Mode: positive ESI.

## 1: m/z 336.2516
89.0542:2 111.0405:2[C4H8NaO2+] 151.0962:2 163.1456:1 213.0949:1 239.1083:2 247.0885:2 273.2623:1 277.1341:2 291.0665:2 291.1806:2 294.2047:18[C15H29NNaO3+] 295.2034:2 310.9261:2 336.2516:100[precursor]
Call: [M+Na]+ of C18H35NO3; a weak lead is 2-(pentadecanoylamino)propanoic acid, CCCCCCCCCCCCCCC(=O)NC(C)C(=O)O or something close to it. Likely class: Carboxylic acids and derivatives. This ion alone may not settle the call. Confidence 0.56. Elutes at 5.1 min.

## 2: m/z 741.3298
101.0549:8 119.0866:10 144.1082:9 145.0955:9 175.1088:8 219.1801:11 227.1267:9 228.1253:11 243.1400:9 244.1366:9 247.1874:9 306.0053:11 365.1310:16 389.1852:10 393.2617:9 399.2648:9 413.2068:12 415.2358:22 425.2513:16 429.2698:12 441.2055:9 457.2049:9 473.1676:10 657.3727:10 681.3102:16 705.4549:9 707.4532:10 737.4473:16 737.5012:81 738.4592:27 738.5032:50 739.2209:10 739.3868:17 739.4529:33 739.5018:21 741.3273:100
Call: Mass differences fit C2H4O2 to 681.3102. Fragments with one fitting formula: 145.0955 C6H13N2O2+. Elutes at 4.3 min.

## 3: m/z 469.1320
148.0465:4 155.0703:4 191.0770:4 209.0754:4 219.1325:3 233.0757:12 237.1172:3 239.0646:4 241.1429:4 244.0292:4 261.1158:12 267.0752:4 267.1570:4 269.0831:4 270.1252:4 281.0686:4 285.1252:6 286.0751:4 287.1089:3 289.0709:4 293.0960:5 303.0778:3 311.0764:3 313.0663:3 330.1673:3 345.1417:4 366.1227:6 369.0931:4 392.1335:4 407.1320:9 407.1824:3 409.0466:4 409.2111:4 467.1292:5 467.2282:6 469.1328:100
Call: Mass differences fit C6H8O6 to 293.0960, C6H12O6 to 289.0709. Elutes at 2.2 min.

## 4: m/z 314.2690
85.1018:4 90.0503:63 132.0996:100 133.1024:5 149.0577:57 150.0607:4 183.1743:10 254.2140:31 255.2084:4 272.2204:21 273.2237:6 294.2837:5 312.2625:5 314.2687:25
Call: Ion formula C18H36NO3+; adduct and structure open. This scan alone may not settle the call. Some main peaks are unassigned, so the spectrum may be mixed. Elutes at 5.1 min.

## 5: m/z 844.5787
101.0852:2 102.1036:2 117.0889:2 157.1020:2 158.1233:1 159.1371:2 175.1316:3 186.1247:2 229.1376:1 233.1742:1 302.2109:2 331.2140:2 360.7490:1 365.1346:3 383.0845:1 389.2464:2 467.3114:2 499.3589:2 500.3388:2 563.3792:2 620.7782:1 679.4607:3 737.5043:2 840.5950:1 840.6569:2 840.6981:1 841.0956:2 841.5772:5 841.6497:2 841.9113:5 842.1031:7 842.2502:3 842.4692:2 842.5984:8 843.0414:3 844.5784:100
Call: Fragments with one fitting formula: 102.1036 C4H12N3+. Elutes at 6.5 min.

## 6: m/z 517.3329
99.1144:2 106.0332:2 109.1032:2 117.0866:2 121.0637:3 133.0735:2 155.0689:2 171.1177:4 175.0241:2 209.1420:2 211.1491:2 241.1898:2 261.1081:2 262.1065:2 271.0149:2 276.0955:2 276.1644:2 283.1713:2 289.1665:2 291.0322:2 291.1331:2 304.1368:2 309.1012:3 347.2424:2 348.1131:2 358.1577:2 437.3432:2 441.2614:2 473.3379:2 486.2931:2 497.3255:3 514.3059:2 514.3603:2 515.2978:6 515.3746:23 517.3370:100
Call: Mass differences fit HF to 497.3255, CO2 to 473.3379. Elutes at 4.5 min.

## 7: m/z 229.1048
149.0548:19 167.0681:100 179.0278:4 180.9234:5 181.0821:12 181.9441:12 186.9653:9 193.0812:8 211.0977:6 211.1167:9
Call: Candidate ion formulas, none certain: C11H17O5+ 0.13. Elutes at 1.8 min.

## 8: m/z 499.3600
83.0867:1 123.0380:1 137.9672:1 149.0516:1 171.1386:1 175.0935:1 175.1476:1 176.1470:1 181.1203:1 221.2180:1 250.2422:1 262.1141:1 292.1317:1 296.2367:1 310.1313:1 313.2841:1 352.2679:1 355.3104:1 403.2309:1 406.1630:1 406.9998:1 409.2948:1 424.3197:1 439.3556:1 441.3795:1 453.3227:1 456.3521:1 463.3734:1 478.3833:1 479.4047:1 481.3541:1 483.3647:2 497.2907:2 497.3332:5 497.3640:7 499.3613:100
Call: Mass differences fit HNCO to 456.3521. Fragments with one fitting formula: 83.0867 C6H11+. Elutes at 5.5 min.

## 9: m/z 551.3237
277.2171:4 471.3651:100[C25H52NaO6+] 472.3696:21 473.3705:4
Call: C25H52NaO9S+; most likely C25H52O9S as [M+Na]+. No structure assigned. Confidence 0.88. Elutes at 6.1 min.
Ranked candidates for C25H52O9S [M+Na]+: CCCCCCCCCCCCCCCOCCOCCOCCOCCOCCOS(=O)(=O)O 0.39; CCCCCCCCCCCCCCCCOCC(O)COCCOCCOCCOS(=O)(=O)O (in silico) 0.03; other 0.58

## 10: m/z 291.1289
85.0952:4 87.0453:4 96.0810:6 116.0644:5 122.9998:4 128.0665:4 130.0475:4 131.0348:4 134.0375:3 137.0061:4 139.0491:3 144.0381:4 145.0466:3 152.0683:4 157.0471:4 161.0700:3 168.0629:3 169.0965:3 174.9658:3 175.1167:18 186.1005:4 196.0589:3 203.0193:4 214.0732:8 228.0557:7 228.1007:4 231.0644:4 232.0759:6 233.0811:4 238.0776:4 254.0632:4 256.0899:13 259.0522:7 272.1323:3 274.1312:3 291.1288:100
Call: Mass differences fit H2O + NH3 to 256.0899. Fragments with one fitting formula: 96.0810 C6H10N+, 87.0453 C4H7O2+. Elutes at 0.3 min.

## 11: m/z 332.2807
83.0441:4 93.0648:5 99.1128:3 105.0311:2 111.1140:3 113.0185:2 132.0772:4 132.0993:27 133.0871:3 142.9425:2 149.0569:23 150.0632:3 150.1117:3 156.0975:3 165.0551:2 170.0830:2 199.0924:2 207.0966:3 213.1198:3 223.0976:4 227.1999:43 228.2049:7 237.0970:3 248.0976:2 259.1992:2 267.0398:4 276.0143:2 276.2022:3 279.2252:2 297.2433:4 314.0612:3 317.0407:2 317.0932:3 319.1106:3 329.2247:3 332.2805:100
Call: Best ion formula, uncertain: C18H38NO4+. Elutes at 3.9 min.

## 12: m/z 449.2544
369.2985:100[C20H42NaO4+] 370.3040:23 371.3116:4 449.2524:10[precursor]
Call: [M+Na]+ of C20H42O7S; a weak lead is 2-[2-(2-tetradecoxyethoxy)ethoxy]ethyl hydrogen sulfate, CCCCCCCCCCCCCCOCCOCCOCCOS(=O)(=O)O or something close to it. This scan alone may not settle the call. Confidence 0.63. Elutes at 5.2 min.
Ranked candidates for C20H42O7S [M+Na]+: 2-[2-(2-tetradecoxyethoxy)ethoxy]ethyl hydrogen sulfate, CCCCCCCCCCCCCCOCCOCCOCCOS(=O)(=O)O 0.63; other 0.37

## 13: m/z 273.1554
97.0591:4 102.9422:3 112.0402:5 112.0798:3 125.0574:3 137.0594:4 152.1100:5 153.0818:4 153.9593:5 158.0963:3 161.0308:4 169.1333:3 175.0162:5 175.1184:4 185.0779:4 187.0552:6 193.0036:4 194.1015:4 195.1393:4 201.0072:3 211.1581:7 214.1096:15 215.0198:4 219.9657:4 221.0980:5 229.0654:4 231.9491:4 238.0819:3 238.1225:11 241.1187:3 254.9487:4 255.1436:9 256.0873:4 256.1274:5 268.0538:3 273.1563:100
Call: Mass differences fit NH3 to 256.1274, H2O to 255.1436. Fragments with one fitting formula: 112.0402 C5H6NO2+. Elutes at 0.4 min.

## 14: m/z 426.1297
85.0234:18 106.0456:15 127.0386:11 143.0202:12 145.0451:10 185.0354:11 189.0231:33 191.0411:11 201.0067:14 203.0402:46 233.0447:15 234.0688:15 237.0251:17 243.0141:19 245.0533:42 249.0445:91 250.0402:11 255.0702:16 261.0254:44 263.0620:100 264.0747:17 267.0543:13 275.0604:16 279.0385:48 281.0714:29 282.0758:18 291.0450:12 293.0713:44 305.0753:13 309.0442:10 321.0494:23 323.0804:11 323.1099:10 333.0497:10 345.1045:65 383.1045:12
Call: Candidate ion formulas, none certain: C21H20N3O7+ 0.12. Mass differences fit C6H10O5 to 264.0747. Elutes at 0.2 min.

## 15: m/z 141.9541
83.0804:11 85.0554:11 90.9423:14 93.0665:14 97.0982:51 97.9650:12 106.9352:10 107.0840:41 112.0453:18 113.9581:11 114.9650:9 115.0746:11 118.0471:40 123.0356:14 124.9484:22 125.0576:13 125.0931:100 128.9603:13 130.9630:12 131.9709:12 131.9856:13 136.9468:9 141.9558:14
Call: Mass differences fit CO to 113.9581, CO2 to 97.9650. Elutes at 1.6 min.

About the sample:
Species: Homo sapiens
Mass spectrometer: maXis
Study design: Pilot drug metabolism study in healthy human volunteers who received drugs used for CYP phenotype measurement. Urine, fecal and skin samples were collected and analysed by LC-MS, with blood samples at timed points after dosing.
Title: DrugMetabolism
